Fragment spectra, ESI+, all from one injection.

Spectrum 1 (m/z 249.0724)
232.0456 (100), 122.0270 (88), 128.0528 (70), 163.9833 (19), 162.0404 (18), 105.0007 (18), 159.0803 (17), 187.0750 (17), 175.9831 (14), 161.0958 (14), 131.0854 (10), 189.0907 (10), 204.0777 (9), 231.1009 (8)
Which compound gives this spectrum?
Formula: undetermined. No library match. Observed at 130 s.

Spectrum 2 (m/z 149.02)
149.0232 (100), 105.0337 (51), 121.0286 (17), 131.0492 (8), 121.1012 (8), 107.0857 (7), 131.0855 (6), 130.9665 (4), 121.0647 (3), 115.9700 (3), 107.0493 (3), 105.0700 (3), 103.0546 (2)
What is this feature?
Formula: undetermined. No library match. Observed at 130 s.

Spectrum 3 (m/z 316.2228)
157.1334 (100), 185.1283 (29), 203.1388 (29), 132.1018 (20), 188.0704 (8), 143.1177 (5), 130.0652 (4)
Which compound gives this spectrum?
By mass alone: 157.1334 C8H17N2O+, 143.1177 C7H15N2O+, 132.1018 C6H14NO2+. Formula: undetermined. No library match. Observed at 136 s.

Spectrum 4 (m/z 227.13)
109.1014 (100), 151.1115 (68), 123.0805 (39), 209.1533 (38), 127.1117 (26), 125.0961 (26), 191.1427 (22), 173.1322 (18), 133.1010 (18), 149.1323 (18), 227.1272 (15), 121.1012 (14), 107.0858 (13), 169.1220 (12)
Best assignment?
By mass alone: 173.1322 C13H17+, 149.1323 C11H17+, 133.1010 C10H13+, 109.1014 C8H13+, 107.0858 C8H11+. Formula: undetermined. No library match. Observed at 147 s.

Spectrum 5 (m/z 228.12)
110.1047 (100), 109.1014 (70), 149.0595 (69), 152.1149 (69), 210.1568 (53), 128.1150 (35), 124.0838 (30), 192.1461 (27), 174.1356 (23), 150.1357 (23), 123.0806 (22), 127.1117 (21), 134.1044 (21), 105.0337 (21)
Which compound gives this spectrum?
By mass alone: 127.1117 C8H15O+. Formula: undetermined. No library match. Observed at 150 s.

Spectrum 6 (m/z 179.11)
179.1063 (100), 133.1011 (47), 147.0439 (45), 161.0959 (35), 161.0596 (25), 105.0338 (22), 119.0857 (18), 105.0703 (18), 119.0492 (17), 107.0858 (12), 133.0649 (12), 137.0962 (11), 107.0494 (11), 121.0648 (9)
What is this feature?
Formula: undetermined. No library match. Observed at 143 s.

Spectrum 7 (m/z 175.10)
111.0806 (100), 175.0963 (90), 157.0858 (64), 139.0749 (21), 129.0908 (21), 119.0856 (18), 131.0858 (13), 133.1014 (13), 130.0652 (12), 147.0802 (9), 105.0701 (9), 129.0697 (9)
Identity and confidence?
By mass alone: 133.1014 C10H13+, 131.0858 C10H11+, 130.0652 C9H8N+, 129.0697 C10H9+, 119.0856 C9H11+, 105.0701 C8H9+. Formula: undetermined. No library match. Observed at 130 s.

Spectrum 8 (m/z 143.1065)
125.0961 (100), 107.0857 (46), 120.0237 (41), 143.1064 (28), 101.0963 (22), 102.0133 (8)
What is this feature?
By mass alone: 125.0961 C8H13O+, 101.0963 C6H13O+. Formula: undetermined. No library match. Observed at 137 s.

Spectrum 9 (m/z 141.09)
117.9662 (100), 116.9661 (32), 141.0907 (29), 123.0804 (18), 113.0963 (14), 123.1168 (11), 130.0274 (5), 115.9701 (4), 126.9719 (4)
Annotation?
By mass alone: 123.0804 C8H11O+, 113.0963 C7H13O+. Formula: undetermined. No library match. Observed at 133 s.

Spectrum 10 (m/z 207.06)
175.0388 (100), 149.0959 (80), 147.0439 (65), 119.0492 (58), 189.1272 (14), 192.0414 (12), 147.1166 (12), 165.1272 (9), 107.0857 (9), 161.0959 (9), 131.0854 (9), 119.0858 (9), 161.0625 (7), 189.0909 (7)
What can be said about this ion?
By mass alone: 131.0854 C10H11+, 119.0858 C9H11+, 107.0857 C8H11+. Formula: undetermined. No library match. Observed at 142 s.

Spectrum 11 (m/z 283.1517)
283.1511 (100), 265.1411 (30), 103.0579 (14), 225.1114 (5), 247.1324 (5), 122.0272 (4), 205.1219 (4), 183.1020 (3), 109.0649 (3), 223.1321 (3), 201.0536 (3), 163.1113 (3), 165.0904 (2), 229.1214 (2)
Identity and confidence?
Formula: undetermined. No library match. Observed at 135 s.

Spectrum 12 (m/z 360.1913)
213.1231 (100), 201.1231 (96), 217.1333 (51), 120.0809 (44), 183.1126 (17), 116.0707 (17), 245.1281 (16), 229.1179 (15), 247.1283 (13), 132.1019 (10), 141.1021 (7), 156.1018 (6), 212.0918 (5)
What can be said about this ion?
By mass alone: 156.1018 C8H14NO2+, 141.1021 C7H13N2O+, 132.1019 C6H14NO2+, 120.0809 C8H10N+, 116.0707 C5H10NO2+. Formula: undetermined. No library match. Observed at 135 s.

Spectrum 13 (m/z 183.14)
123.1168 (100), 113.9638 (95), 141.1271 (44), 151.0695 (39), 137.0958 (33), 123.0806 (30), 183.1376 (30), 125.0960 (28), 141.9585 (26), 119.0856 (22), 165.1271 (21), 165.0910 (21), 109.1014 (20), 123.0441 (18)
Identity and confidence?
By mass alone: 123.0806 C8H11O+, 109.1014 C8H13+. Formula: undetermined. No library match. Observed at 148 s.

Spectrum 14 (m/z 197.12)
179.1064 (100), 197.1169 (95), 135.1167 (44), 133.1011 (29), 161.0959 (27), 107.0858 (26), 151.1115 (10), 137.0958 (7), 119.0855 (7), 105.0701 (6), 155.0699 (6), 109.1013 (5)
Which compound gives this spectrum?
Formula: undetermined. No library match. Observed at 139 s.

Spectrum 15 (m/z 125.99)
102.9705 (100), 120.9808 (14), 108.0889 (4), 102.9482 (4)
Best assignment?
Likely inorganic or metal-containing ion. (p = 0.80). Observed at 140 s.

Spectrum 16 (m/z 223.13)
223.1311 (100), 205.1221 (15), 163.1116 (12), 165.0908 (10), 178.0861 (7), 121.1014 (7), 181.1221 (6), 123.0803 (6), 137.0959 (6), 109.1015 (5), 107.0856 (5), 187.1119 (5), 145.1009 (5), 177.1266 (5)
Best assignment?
By mass alone: 109.1015 C8H13+. Formula: undetermined. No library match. Observed at 139 s.

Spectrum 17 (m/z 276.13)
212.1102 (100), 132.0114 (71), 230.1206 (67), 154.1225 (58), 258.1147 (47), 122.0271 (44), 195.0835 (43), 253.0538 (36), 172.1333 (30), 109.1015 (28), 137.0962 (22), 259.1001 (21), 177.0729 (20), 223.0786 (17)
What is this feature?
By mass alone: 172.1333 C9H18NO2+, 154.1225 C9H16NO+, 137.0962 C9H13O+. Formula: undetermined. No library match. Observed at 146 s.

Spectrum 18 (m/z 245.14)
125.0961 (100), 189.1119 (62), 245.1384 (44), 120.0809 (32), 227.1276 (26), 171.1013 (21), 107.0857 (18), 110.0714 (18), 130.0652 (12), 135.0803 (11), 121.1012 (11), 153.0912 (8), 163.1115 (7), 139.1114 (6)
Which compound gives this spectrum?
By mass alone: 171.1013 C9H15O3+, 153.0912 C9H13O2+, 139.1114 C9H15O+, 130.0652 C9H8N+, 125.0961 C8H13O+, 120.0809 C8H10N+, 110.0714 C5H8N3+, 107.0857 C8H11+. Formula: undetermined. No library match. Observed at 145 s.

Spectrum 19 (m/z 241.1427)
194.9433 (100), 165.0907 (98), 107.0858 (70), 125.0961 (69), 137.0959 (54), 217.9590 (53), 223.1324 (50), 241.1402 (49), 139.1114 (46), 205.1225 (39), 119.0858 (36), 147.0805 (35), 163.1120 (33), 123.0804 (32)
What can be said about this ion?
By mass alone: 163.1120 C11H15O+, 139.1114 C9H15O+, 137.0959 C9H13O+, 125.0961 C8H13O+, 123.0804 C8H11O+, 119.0858 C9H11+, 107.0858 C8H11+. Formula: undetermined. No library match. Observed at 138 s.

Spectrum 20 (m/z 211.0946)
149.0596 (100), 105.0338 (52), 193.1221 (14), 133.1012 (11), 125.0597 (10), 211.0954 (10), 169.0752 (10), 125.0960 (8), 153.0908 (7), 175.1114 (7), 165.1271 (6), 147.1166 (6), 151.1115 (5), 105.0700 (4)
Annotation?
By mass alone: 151.1115 C10H15O+, 133.1012 C10H13+, 125.0960 C8H13O+, 125.0597 C7H9O2+. Formula: undetermined. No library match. Observed at 134 s.

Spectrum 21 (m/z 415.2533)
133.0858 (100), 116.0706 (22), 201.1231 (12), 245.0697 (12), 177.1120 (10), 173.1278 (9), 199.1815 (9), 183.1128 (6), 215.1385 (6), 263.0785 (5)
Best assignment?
By mass alone: 133.0858 C6H13O3+, 116.0706 C5H10NO2+. Formula: undetermined. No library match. Observed at 137 s.

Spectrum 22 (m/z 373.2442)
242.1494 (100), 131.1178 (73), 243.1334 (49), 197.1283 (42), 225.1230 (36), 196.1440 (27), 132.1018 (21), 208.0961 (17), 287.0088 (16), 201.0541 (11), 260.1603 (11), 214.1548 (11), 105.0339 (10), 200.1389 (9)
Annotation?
By mass alone: 132.1018 C6H14NO2+, 131.1178 C6H15N2O+. Formula: undetermined. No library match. Observed at 133 s.

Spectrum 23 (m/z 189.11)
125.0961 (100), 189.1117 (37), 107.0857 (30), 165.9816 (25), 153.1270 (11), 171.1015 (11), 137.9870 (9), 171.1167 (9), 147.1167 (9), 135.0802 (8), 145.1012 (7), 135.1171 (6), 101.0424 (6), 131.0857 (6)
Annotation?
Formula: undetermined. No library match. Observed at 135 s.

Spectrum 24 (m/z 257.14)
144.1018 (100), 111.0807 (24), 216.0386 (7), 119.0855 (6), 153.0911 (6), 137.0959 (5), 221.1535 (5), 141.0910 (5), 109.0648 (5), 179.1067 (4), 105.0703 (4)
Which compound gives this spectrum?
By mass alone: 153.0911 C9H13O2+, 137.0959 C9H13O+, 119.0855 C9H11+, 111.0807 C7H11O+. Formula: undetermined. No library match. Observed at 137 s.

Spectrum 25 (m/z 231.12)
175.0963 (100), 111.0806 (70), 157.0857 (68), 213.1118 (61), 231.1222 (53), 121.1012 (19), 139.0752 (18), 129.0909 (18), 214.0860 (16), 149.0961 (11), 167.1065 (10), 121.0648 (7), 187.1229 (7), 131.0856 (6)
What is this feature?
By mass alone: 157.0857 C8H13O3+, 131.0856 C10H11+. Formula: undetermined. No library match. Observed at 134 s.

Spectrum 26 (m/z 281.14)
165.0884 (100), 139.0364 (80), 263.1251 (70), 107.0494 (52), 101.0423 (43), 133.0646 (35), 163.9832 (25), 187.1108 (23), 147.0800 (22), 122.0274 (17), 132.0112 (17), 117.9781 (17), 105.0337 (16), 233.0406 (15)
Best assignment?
By mass alone: 107.0494 C7H7O+. Formula: undetermined. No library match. Observed at 140 s.

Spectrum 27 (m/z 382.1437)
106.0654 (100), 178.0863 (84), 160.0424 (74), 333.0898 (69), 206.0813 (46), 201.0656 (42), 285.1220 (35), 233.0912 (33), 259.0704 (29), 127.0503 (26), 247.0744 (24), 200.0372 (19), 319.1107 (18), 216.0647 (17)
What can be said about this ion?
By mass alone: 127.0503 C5H7N2O2+, 106.0654 C7H8N+. Formula: undetermined. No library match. Observed at 134 s.

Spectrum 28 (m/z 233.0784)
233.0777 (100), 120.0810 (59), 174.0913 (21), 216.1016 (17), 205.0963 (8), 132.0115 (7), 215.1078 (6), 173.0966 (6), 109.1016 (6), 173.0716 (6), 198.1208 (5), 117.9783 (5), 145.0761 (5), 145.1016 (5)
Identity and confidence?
By mass alone: 109.1016 C8H13+. Formula: undetermined. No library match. Observed at 130 s.

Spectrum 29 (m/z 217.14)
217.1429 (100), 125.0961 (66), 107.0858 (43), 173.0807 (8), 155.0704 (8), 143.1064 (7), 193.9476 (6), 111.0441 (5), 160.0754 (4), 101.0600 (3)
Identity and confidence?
By mass alone: 143.1064 C8H15O2+. Formula: undetermined. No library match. Observed at 136 s.

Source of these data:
Listed for the study as a whole: Homo sapiens, Felis catus
MS platform: qExactive
Extract: 70% methanol swab extract
Method: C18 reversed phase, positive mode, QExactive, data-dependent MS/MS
Title: Fermentation Festival Samples GNPS
